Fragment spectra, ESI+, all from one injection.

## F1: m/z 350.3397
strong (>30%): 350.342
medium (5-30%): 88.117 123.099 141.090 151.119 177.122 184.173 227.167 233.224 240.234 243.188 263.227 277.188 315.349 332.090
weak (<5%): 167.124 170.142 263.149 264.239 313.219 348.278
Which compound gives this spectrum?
Tentative composition C23H44NO+. A better scan would help confirm this. Observed at 7.9 min.

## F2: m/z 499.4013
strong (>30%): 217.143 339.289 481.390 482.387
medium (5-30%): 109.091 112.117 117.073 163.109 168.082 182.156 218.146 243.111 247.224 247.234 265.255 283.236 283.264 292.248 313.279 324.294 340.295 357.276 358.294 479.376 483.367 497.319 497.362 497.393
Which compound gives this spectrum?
Tentative composition C29H55O6+. A better scan would help confirm this. Estimated probability 0.75. Observed at 7.9 min.
Peak formulas, by exact mass: 483.367 = C28H51O6+ (loss of CH4); 481.390 = C29H53O5+ (loss of H2O); 339.289 = C21H39O3+; 283.264 = C18H35O2+; 265.255 = C18H33O+; 217.143 = C11H21O4+

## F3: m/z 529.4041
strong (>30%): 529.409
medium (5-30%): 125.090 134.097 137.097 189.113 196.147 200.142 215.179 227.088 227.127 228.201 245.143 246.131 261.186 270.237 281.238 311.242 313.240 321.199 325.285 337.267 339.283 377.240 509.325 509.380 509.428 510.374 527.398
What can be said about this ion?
Tentative composition C30H55O7+. What was isolated is the M+2 isotope of that ion. Observed at 8.0 min.

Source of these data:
Source: Homo sapiens
Instrument: maXis
Study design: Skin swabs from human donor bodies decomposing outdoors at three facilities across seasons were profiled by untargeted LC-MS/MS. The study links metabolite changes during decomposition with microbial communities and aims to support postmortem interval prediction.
Treatment: decomposition of donor body outdoors
Material: skin swab
Method: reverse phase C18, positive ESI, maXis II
Extract: 80% methanol
Clinical group: deceased
Study: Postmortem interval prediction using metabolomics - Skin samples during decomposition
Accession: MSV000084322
